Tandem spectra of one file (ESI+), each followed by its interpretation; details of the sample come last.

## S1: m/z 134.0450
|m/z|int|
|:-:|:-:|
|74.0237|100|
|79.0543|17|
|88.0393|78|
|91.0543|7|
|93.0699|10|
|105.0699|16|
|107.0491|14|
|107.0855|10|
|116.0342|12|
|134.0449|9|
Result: [M+H]+ of C4H7NO4; best candidate, uncertain: Aspartic acid, NC(CC(=O)O)C(=O)O. Class: Carboxylic acids and derivatives. (p = 0.56). Retention 486 s.
Peak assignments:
134.0449 = precursor
116.0342 = C4H6NO3+ loss of H2O
88.0393 = C3H6NO2+ loss of CH2O2
74.0237 = C2H4NO2+ loss of C2H4O2
Chance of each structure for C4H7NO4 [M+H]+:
0.56 Aspartic acid, NC(CC(=O)O)C(=O)O
0.03 2-acetyloxy-2-aminoacetic acid, CC(=O)OC(N)C(=O)O
0.41 not listed

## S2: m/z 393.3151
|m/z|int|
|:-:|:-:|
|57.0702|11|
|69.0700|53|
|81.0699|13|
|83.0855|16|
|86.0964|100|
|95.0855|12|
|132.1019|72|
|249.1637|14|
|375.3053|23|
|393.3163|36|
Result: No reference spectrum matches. No formula scored well. Mass differences fit H2O to 375.3053. By mass alone: 132.1019 C6H14NO2+, 95.0855 C7H11+, 86.0964 C5H12N+, 83.0855 C6H11+, 81.0699 C6H9+, 69.0700 C5H9+, 57.0702 C4H9+. Commonly read as 86.0964 (leucine or isoleucine immonium), though other structures fit. Retention 486 s.

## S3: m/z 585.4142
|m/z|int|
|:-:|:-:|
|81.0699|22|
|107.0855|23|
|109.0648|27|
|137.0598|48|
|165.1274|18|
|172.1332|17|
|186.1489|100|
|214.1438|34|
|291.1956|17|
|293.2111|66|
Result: Tentative composition C36H57O6+. (p = 0.63). Retention 487 s.
Peak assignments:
293.2111 = C18H29O3+
291.1956 = C18H27O3+
165.1274 = C11H17O+
137.0598 = C8H9O2+
109.0648 = C7H9O+
107.0855 = C8H11+
81.0699 = C6H9+

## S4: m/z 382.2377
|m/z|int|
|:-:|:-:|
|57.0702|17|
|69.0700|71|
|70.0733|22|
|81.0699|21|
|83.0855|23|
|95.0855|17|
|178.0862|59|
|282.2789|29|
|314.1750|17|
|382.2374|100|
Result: The ion is C24H32NO3+. A better scan would help confirm this. (p = 0.93). Retention 487 s.
Peak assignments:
382.2374 = precursor
314.1750 = C19H24NO3+ loss of C5H8
178.0862 = C10H12NO2+
95.0855 = C7H11+
83.0855 = C6H11+
81.0699 = C6H9+
69.0700 = C5H9+
57.0702 = C4H9+

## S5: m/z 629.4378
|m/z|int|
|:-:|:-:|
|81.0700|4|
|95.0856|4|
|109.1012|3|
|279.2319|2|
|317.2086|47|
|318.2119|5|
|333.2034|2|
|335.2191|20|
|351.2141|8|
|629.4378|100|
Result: Likely formula C36H62O7 ([M+Na]+, ion C36H62NaO7+). (p = 0.73). Retention 488 s.
Peak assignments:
629.4378 = precursor
351.2141 = C18H32NaO5+
335.2191 = C18H32NaO4+
333.2034 = C18H30NaO4+
317.2086 = C18H30NaO3+
279.2319 = C18H31O2+
109.1012 = C8H13+
95.0856 = C7H11+
81.0700 = C6H9+

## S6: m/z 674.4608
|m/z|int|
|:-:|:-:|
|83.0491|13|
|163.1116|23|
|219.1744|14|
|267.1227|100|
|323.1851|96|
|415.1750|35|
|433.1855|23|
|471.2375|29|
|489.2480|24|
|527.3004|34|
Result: Likely CC(C)(C)c1cc(CCC(=O)OCC(CO)(CO)COC(=O)CCc2cc(C(C)(C)C)c(O)c(C(C)(C)C)c2)cc(C(C)(C)C)c1O (C39H60O8, [M+NH4]+). Class: Benzene and substituted derivatives. (p = 0.76). Retention 488 s.
Peak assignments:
489.2480 = C27H37O8+ loss of C12H27N
433.1855 = C23H29O8+
323.1851 = C18H27O5+
267.1227 = C14H19O5+
219.1744 = C15H23O+
163.1116 = C11H15O+
83.0491 = C5H7O+
Chance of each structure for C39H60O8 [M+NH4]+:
0.76 CC(C)(C)c1cc(CCC(=O)OCC(CO)(CO)COC(=O)CCc2cc(C(C)(C)C)c(O)c(C(C)(C)C)c2)cc(C(C)(C)C)c1O
0.24 not listed

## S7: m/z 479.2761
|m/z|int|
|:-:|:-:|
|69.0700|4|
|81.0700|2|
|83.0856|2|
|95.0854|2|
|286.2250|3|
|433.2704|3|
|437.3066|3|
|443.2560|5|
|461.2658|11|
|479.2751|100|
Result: Likely formula C28H40O5 ([M+Na]+, ion C28H40NaO5+). This ion alone may not settle the call. (p = 0.72). Retention 488 s.
Peak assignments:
479.2751 = precursor
461.2658 = C28H38NaO4+ loss of H2O
433.2704 = C27H38NaO3+ loss of CH2O2
95.0854 = C7H11+
83.0856 = C6H11+
81.0700 = C6H9+
69.0700 = C5H9+

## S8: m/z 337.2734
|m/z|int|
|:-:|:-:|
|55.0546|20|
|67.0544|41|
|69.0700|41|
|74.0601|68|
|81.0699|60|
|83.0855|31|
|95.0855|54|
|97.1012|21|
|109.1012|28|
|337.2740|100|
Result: The ion is C21H37O3+. (p = 0.99). Retention 488 s.
Peak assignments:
337.2740 = precursor
109.1012 = C8H13+
97.1012 = C7H13+
95.0855 = C7H11+
83.0855 = C6H11+
81.0699 = C6H9+
69.0700 = C5H9+
67.0544 = C5H7+
55.0546 = C4H7+

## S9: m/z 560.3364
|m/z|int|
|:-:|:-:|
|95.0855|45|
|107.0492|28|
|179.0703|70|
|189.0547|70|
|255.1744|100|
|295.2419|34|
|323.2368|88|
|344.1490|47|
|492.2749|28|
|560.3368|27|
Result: Tentative composition C35H46NO5+. A better scan would help confirm this. (p = 0.75). Retention 489 s.
Peak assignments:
560.3368 = precursor
492.2749 = C30H38NO5+ loss of C5H8
344.1490 = C19H22NO5+
323.2368 = C23H31O+
295.2419 = C22H31+
255.1744 = C18H23O+
189.0547 = C11H9O3+
179.0703 = C10H11O3+
107.0492 = C7H7O+
95.0855 = C7H11+

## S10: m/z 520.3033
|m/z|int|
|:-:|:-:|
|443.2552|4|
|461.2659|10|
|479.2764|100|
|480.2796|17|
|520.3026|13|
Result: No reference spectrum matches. Candidate ion formulas, none certain: C25H47NO8P+ (score 0.43, explains 78%). Retention 489 s.

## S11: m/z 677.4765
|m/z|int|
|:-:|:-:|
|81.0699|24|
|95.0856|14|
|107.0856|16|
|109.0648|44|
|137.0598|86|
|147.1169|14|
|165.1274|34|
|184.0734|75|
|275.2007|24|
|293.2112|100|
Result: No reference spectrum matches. Candidate ion formulas, none certain: C43H65O6+ (score 0.75, explains 93%); C35H69N2O8S+ (score 0.23, explains 100%). The first would be C43H64O6 as [M+H]+. Assuming C43H65O6+: peaks explained: 293.2112 C18H29O3+, 275.2007 C18H27O2+, 165.1274 C11H17O+, 137.0598 C8H9O2+, 109.0648 C7H9O+, 107.0856 C8H11+, 95.0856 C7H11+, 81.0699 C6H9+. Retention 490 s.

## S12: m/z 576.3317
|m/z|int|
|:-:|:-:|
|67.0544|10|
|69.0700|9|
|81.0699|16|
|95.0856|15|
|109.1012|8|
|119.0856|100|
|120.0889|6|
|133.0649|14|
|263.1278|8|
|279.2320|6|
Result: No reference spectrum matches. Candidate ion formulas, none certain: C35H46NO6+ (score 0.74, explains 96%). Assuming C35H46NO6+: main product ions: 279.2320 C18H31O2+, 263.1278 C15H19O4+, 133.0649 C9H9O+, 119.0856 C9H11+, 109.1012 C8H13+, 95.0856 C7H11+, 81.0699 C6H9+, 69.0700 C5H9+, 67.0544 C5H7+. Retention 490 s.

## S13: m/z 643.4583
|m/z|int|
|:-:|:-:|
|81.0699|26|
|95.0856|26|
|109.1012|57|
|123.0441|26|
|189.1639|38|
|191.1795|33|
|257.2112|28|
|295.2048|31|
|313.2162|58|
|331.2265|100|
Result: The ion is C39H63O7+. A better scan would help confirm this. (p = 0.95). Retention 490 s.
Peak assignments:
331.2265 = C21H31O3+
313.2162 = C21H29O2+
295.2048 = C21H27O+
257.2112 = C15H29O3+
191.1795 = C14H23+
189.1639 = C14H21+
123.0441 = C7H7O2+
109.1012 = C8H13+
95.0856 = C7H11+
81.0699 = C6H9+

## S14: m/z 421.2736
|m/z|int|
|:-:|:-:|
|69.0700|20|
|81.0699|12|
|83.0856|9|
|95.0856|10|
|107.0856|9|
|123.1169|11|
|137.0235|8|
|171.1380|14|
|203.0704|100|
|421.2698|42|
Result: Tentative composition C28H37O3+. A better scan would help confirm this. (p = 0.76). Retention 491 s.
Peak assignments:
421.2698 = precursor
203.0704 = C12H11O3+
171.1380 = C10H19O2+
137.0235 = C7H5O3+
123.1169 = C9H15+
107.0856 = C8H11+
95.0856 = C7H11+
83.0856 = C6H11+
81.0699 = C6H9+
69.0700 = C5H9+

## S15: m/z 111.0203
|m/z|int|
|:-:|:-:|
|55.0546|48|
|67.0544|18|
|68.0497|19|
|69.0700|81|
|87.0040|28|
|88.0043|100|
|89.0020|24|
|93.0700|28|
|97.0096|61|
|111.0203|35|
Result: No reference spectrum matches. No formula scored well. Retention 491 s.

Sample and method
Species: Alternaria
Acquired on: Q Exactive
Preparation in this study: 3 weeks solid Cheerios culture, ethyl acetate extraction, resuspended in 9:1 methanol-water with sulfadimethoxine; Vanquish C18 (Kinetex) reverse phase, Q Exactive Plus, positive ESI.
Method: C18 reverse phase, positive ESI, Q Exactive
Extract: ethyl acetate
Time: 3 weeks
Material: fungal culture extract
Data set: Chemical and Genetic Fungal Diversity
Repository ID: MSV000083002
